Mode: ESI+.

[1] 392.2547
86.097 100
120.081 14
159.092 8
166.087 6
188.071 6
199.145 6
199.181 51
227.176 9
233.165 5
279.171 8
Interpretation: Tentatively Leu-Leu-Phe, CC(C)CC(N)C(=O)NC(CC(C)C)C(=O)NC(Cc1ccccc1)C(=O)O or a related isomer (C21H33N3O4, [M+H]+). Likely class: Polypeptides. (p = 0.52). Retention time: 9.7 min.
Possible structures for C21H33N3O4 [M+H]+ (probability): Leu-Leu-Phe, CC(C)CC(N)C(=O)NC(CC(C)C)C(=O)NC(Cc1ccccc1)C(=O)O: 0.11 | Ile-Leu-Phe, CCC(C)C(N)C(=O)NC(CC(C)C)C(=O)NC(Cc1ccccc1)C(=O)O: 0.05 | Leu-Ile-Phe, CCC(C)C(NC(=O)C(N)CC(C)C)C(=O)NC(Cc1ccccc1)C(=O)O: 0.05 | Ile-Ile-Phe, CCC(C)C(N)C(=O)NC(C(=O)NC(Cc1ccccc1)C(=O)O)C(C)CC: 0.04 | not listed: 0.75
Annotated peaks: m/z 279.171 C15H23N2O3+ | m/z 233.165 C14H21N2O+ | m/z 227.176 C12H23N2O2+ | m/z 199.181 C11H23N2O+ | m/z 199.145 C10H19N2O2+ | m/z 188.071 C11H10NO2+ | m/z 166.087 C9H12NO2+ | m/z 159.092 C10H11N2+ | m/z 120.081 C8H10N+ | m/z 86.097 C5H12N+

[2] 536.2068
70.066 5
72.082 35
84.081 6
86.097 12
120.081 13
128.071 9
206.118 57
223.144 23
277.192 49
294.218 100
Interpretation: Ion C25H34N3O8S+, likely [M+H]+ of C25H33N3O8S; structure open. (p = 0.82). Retention time: 9.7 min.
Annotated peaks: m/z 294.218 C16H28N3O2+ | m/z 277.192 C16H25N2O2+ | m/z 223.144 C12H19N2O2+ | m/z 206.118 C12H16NO2+ | m/z 128.071 C6H10NO2+ | m/z 120.081 C8H10N+ | m/z 86.097 C5H12N+ | m/z 84.081 C5H10N+ | m/z 72.082 C4H10N+ | m/z 70.066 C4H8N+

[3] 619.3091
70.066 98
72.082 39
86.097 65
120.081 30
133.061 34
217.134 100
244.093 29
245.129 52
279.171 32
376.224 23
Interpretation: Best ion formula, uncertain: C29H43N6O9+. (p = 0.69). Retention time: 9.7 min.
Annotated peaks: m/z 376.224 C20H30N3O4+ | m/z 279.171 C15H23N2O3+ | m/z 245.129 C14H17N2O2+ | m/z 244.093 C9H14N3O5+ | m/z 217.134 C13H17N2O+ | m/z 133.061 C4H9N2O3+ | m/z 120.081 C8H10N+ | m/z 86.097 C5H12N+ | m/z 72.082 C4H10N+ | m/z 70.066 C4H8N+

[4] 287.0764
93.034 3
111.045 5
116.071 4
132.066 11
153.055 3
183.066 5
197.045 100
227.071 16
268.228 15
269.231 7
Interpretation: Ion C12H15O8+, likely [M+H]+ of C12H14O8; structure open. (p = 0.77). Retention time: 9.7 min.
Annotated peaks: m/z 197.045 C9H9O5+ | m/z 183.066 C9H11O4+ | m/z 111.045 C6H7O2+

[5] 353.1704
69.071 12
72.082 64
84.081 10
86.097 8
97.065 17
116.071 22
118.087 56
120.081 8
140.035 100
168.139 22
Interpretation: Ion C17H25N2O6+, likely [M+H]+ of C17H24N2O6; structure open. Likely class: Carboxylic acids and derivatives. (p = 0.80). Retention time: 9.8 min.
Possible structures for C17H24N2O6 [M+H]+ (probability): CC(C)C(C(=O)O)N(C(=O)CCCCCO)C(=O)c1cccnc1O (in silico): 0.13 | not listed: 0.87
Annotated peaks: m/z 168.139 C10H18NO+ | m/z 140.035 C6H6NO3+ | m/z 120.081 C8H10N+ | m/z 118.087 C5H12NO2+ | m/z 116.071 C5H10NO2+ | m/z 97.065 C6H9O+ | m/z 86.097 C5H12N+ | m/z 84.081 C5H10N+ | m/z 72.082 C4H10N+ | m/z 69.071 C5H9+

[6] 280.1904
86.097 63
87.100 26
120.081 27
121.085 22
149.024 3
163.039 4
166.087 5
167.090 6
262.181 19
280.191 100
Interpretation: Best ion formula, uncertain: C16H26NO3+. A better scan would help confirm this. (p = 0.84). Retention time: 9.8 min.
Annotated peaks: m/z 280.191 C16H26NO3+ precursor | m/z 262.181 C16H24NO2+ | m/z 166.087 C9H12NO2+ | m/z 149.024 C8H5O3+ | m/z 120.081 C8H10N+ | m/z 86.097 C5H12N+

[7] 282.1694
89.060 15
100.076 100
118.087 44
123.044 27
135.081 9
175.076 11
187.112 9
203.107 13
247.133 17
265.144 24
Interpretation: Best ion formula, uncertain: C15H24NO4+. (p = 0.86). Retention time: 9.9 min.
Annotated peaks: m/z 265.144 C15H21O4+ | m/z 247.133 C15H19O3+ | m/z 203.107 C13H15O2+ | m/z 187.112 C13H15O+ | m/z 135.081 C9H11O+ | m/z 123.044 C7H7O2+ | m/z 118.087 C5H12NO2+ | m/z 100.076 C5H10NO+

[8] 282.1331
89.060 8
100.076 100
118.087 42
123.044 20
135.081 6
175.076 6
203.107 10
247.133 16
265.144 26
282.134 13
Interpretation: Best ion formula, uncertain: C14H20NO5+. (p = 0.59). Retention time: 9.9 min.
Annotated peaks: m/z 282.134 C14H20NO5+ precursor | m/z 203.107 C13H15O2+ | m/z 175.076 C11H11O2+ | m/z 135.081 C9H11O+ | m/z 123.044 C7H7O2+ | m/z 118.087 C5H12NO2+ | m/z 100.076 C5H10NO+ | m/z 89.060 C4H9O2+

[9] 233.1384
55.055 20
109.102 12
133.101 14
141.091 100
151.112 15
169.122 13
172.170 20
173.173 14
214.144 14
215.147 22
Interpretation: Ion C11H21O5+, likely [M+H]+ of C11H20O5; structure open. (p = 0.80). Retention time: 10.0 min.
Annotated peaks: m/z 169.122 C10H17O2+ | m/z 151.112 C10H15O+ | m/z 141.091 C8H13O2+ | m/z 133.101 C10H13+ | m/z 109.102 C8H13+ | m/z 55.055 C4H7+

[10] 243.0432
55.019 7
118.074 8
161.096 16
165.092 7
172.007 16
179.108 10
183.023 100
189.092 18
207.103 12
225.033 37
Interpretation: Neutral losses: H2O to 225.033, C2H4O2 to 183.023. Tentative formulas, best first: C9H11N2O4S+ (54% of fragment height). Top candidate: [M+H]+ of C9H10N2O4S. Under C9H11N2O4S+: main product ions: 225.033 C9H9N2O3S+, 183.023 C7H7N2O2S+, 172.007 C6H6NO3S+, 55.019 C3H3O+. Retention time: 10.2 min.

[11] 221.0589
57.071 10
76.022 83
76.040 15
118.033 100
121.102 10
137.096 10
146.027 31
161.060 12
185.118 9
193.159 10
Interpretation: Ion C7H13N2O4S+, likely [M+H]+ of C7H12N2O4S; structure open. Likely class: Carboxylic acids and derivatives. (p = 0.79). Retention time: 10.2 min.
Possible structures for C7H12N2O4S [M+H]+ (probability): CNC(=O)SCC(NC(C)=O)C(=O)O: 0.30 | 2-[[(2R)-2-acetamido-3-sulfanylpropanoyl]amino]acetic acid, CC(=O)NC(CS)C(=O)NCC(=O)O: 0.29 | not listed: 0.41
Annotated peaks: m/z 146.027 C5H8NO2S+ | m/z 118.033 C4H8NOS+ | m/z 76.040 C2H6NO2+ | m/z 76.022 C2H6NS+ | m/z 57.071 C4H9+

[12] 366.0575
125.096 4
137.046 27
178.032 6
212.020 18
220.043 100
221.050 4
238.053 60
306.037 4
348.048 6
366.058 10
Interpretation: Tentative formulas, best first: C15H16N3O4S2+ (85% of fragment height). Top candidate: [M+H]+ of C15H15N3O4S2. Under C15H16N3O4S2+: fragments: 348.048 C15H14N3O3S2+, 238.053 C11H12NO3S+, 220.043 C11H10NO2S+, 212.020 C9H10NOS2+, 178.032 C9H8NOS+. Retention time: 10.2 min.

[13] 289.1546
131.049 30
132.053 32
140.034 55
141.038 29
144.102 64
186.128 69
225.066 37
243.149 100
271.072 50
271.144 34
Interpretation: Ion C16H21N2O3+, likely [M+H]+ of C16H20N2O3; structure open. A better scan would help confirm this. (p = 0.85). Retention time: 10.2 min.
Annotated peaks: m/z 271.144 C16H19N2O2+ | m/z 243.149 C15H19N2O+ | m/z 186.128 C13H16N+ | m/z 144.102 C7H14NO2+ | m/z 140.034 C6H6NO3+ | m/z 131.049 C9H7O+

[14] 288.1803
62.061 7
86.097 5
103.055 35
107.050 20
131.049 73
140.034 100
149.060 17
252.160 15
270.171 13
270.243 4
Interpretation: Ion C14H26NO5+, likely [M+H]+ of C14H25NO5; structure open. A better scan would help confirm this. (p = 0.70). Retention time: 10.3 min.
Possible structures for C14H25NO5 [M+H]+ (probability): O=C(O)CCCCCCCC(=O)CCC(=O)NCCO: 0.10 | not listed: 0.90
Annotated peaks: m/z 270.171 C14H24NO4+ | m/z 252.160 C14H22NO3+ | m/z 149.060 C9H9O2+ | m/z 140.034 C6H6NO3+ | m/z 131.049 C9H7O+ | m/z 107.050 C7H7O+ | m/z 103.055 C8H7+ | m/z 86.097 C5H12N+ | m/z 62.061 C2H8NO+

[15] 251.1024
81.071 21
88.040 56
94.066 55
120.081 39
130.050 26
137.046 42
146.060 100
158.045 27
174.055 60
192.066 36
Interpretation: Best ion formula, uncertain: C12H15N2O4+. A better scan would help confirm this. (p = 0.66). Retention time: 10.3 min.
Annotated peaks: m/z 192.066 C10H10NO3+ | m/z 174.055 C10H8NO2+ | m/z 158.045 C6H8NO4+ | m/z 146.060 C9H8NO+ | m/z 130.050 C5H8NO3+ | m/z 120.081 C8H10N+ | m/z 94.066 C6H8N+ | m/z 88.040 C3H6NO2+ | m/z 81.071 C6H9+

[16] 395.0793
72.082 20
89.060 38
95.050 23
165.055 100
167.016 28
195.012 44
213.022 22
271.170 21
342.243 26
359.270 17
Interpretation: Fragments with one fitting formula: 95.050 C6H7O+, 89.060 C4H9O2+, 72.082 C4H10N+. Commonly read as 89.060 (polyethylene glycol unit), though other structures fit. Retention time: 10.4 min.

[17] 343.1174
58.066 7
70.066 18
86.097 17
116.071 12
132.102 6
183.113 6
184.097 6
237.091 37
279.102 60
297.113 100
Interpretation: Reads as metal adduct ion. (p = 0.54). Retention time: 10.4 min.

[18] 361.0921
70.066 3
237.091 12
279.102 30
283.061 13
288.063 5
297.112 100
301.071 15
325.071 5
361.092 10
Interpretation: Best ion formula, uncertain: C18H17O8+. Retention time: 10.4 min.

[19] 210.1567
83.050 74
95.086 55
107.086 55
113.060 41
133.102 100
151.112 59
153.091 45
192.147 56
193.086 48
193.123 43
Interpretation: Ion C13H21O2+, likely [M+H]+ of C13H20O2; structure open. What was isolated is the M+1 isotope of that ion. (p = 0.74). Retention time: 10.4 min.

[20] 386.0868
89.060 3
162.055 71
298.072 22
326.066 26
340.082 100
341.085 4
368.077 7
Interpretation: Neutral losses: CH2O2 to 340.082, C2H4O2 to 326.066. Tentative formulas, best first: C19H16NO8+ (91% of fragment height). Top candidate: [M+H]+ of C19H15NO8. Under C19H16NO8+: peaks explained: 368.077 C19H14NO7+, 340.082 C18H14NO6+, 326.066 C17H12NO6+, 298.072 C16H12NO5+, 162.055 C9H8NO2+. Retention time: 10.4 min.

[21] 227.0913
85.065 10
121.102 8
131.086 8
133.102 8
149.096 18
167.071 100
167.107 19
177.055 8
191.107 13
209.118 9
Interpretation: The ion is C11H15O5+. A better scan would help confirm this. (p = 0.91). Retention time: 10.5 min.
Annotated peaks: m/z 177.055 C10H9O3+ | m/z 167.071 C9H11O3+ | m/z 149.096 C10H13O+ | m/z 131.086 C10H11+ | m/z 121.102 C9H13+ | m/z 85.065 C5H9O+

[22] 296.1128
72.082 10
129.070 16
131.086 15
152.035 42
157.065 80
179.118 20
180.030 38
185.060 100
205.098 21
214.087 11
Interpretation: Ion C14H18NO6+, likely [M+H]+ of C14H17NO6; structure open. A better scan would help confirm this. (p = 0.82). Retention time: 10.6 min.
Annotated peaks: m/z 214.087 C13H12NO2+ | m/z 185.060 C12H9O2+ | m/z 180.030 C8H6NO4+ | m/z 157.065 C11H9O+ | m/z 152.035 C7H6NO3+ | m/z 131.086 C10H11+ | m/z 129.070 C10H9+ | m/z 72.082 C4H10N+

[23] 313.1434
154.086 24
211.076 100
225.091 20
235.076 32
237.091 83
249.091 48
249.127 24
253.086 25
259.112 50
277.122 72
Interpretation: Probably not a sample metabolite as such: calcium adduct ion, CaC11H26N2O4Na+. (p = 0.56). Retention time: 10.6 min.

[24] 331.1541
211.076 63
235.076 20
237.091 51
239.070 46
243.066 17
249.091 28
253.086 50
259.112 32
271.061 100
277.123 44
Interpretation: Neutral losses: 3 H2O to 277.123. Retention time: 10.6 min.

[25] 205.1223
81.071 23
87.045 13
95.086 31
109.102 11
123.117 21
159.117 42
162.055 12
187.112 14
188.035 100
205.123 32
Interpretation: The ion is C13H17O2+. (p = 0.99). Retention time: 10.6 min.
Annotated peaks: m/z 205.123 C13H17O2+ precursor | m/z 187.112 C13H15O+ | m/z 159.117 C12H15+ | m/z 123.117 C9H15+ | m/z 109.102 C8H13+ | m/z 95.086 C7H11+ | m/z 87.045 C4H7O2+ | m/z 81.071 C6H9+

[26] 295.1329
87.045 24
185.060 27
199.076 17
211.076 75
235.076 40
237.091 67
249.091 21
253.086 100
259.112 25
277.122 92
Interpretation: Neutral losses: H2O to 277.122, 2 H2O to 259.112, C3H6 to 253.086, C2H6O to 249.091. Tentative formulas, best first: C19H19O3+ (93% of fragment height); C11H23N2O5S+ (96% of fragment height). Under C19H19O3+: main product ions: 277.122 C19H17O2+, 259.112 C19H15O+, 253.086 C16H13O3+, 249.091 C17H13O2+, 237.091 C16H13O2+, 235.076 C16H11O2+, 211.076 C14H11O2+, 199.076 C13H11O2+, 185.060 C12H9O2+, 87.045 C4H7O2+. Retention time: 10.6 min.

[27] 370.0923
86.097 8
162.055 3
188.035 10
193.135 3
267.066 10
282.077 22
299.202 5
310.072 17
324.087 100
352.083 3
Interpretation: Best ion formula, uncertain: C19H16NO7+. (p = 0.87). Retention time: 10.7 min.
Annotated peaks: m/z 324.087 C18H14NO5+ | m/z 310.072 C17H12NO5+ | m/z 282.077 C16H12NO4+ | m/z 267.066 C16H11O4+ | m/z 188.035 C10H6NO3+

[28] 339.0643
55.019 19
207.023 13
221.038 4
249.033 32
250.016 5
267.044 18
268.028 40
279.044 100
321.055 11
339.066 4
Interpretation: Neutral losses: H2O to 321.055, C2H4O2 to 279.044, C5H8O4 to 207.023. Tentative formulas, best first: C14H15N2O6S+ (89% of fragment height). Top candidate: [M+H]+ of C14H14N2O6S. Under C14H15N2O6S+: peaks explained: 321.055 C14H13N2O5S+, 279.044 C12H11N2O4S+, 268.028 C11H10NO5S+, 267.044 C11H11N2O4S+, 249.033 C11H9N2O3S+, 221.038 C10H9N2O2S+, 207.023 C9H7N2O2S+, 55.019 C3H3O+. Retention time: 10.7 min.

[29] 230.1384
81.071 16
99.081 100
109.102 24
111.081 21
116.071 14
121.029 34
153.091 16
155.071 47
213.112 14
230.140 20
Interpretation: Best ion formula, uncertain: C11H20NO4+. (p = 0.87). Retention time: 10.8 min.
Annotated peaks: m/z 230.140 C11H20NO4+ precursor | m/z 213.112 C11H17O4+ | m/z 155.071 C8H11O3+ | m/z 153.091 C9H13O2+ | m/z 121.029 C7H5O2+ | m/z 116.071 C5H10NO2+ | m/z 111.081 C7H11O+ | m/z 109.102 C8H13+ | m/z 99.081 C6H11O+ | m/z 81.071 C6H9+

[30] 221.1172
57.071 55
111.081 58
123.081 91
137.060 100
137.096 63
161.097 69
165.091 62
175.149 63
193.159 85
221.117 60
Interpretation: Ion C13H17O3+, likely [M+H]+ of C13H16O3; structure open. (p = 0.84). Retention time: 10.9 min.
Annotated peaks: m/z 221.117 C13H17O3+ precursor | m/z 165.091 C10H13O2+ | m/z 161.097 C11H13O+ | m/z 137.096 C9H13O+ | m/z 137.060 C8H9O2+ | m/z 123.081 C8H11O+ | m/z 111.081 C7H11O+ | m/z 57.071 C4H9+

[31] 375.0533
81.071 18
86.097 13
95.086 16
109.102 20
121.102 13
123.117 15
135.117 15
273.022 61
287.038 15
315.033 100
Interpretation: Neutral losses: C2H4O2 to 315.033. Fragments with one fitting formula: 135.117 C10H15+, 123.117 C9H15+, 121.102 C9H13+, 109.102 C8H13+, 95.086 C7H11+, 86.097 C5H12N+, 81.071 C6H9+. Retention time: 10.9 min.

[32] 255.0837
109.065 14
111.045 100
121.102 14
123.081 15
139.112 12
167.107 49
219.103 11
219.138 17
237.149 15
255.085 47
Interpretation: Best ion formula, uncertain: C10H16NaO6+. (p = 0.57). Retention time: 11.0 min.
Annotated peaks: m/z 255.085 C10H16NaO6+ precursor | m/z 123.081 C8H11O+ | m/z 111.045 C6H7O2+ | m/z 109.065 C7H9O+

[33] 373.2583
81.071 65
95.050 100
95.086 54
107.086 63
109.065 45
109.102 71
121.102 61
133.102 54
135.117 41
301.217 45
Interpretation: Ion C20H37O6+, likely [M+H]+ of C20H36O6; structure open. (p = 0.80). Retention time: 11.2 min.
Annotated peaks: m/z 301.217 C20H29O2+ | m/z 135.117 C10H15+ | m/z 133.102 C10H13+ | m/z 121.102 C9H13+ | m/z 109.102 C8H13+ | m/z 109.065 C7H9O+ | m/z 107.086 C8H11+ | m/z 95.086 C7H11+ | m/z 95.050 C6H7O+ | m/z 81.071 C6H9+

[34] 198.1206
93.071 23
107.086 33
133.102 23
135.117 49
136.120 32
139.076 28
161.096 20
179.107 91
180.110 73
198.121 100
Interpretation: [M+H]+ of C11H16O3, probably Loliolide, CC1(C)CC(O)CC2(C)OC(=O)C=C12. Likely class: Benzofurans. What was isolated is the M+1 isotope of that ion. (p = 0.79). Retention time: 11.2 min.

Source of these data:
Organism: Mus musculus
Mass spectrometer: Q-Exactive
Study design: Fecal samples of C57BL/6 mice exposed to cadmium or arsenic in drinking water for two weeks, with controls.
This injection: strain: C57BL/6; time: 2 weeks exposure; material: feces; medium: drinking water; method: nanoLC Q-Exactive positive DDA
Title: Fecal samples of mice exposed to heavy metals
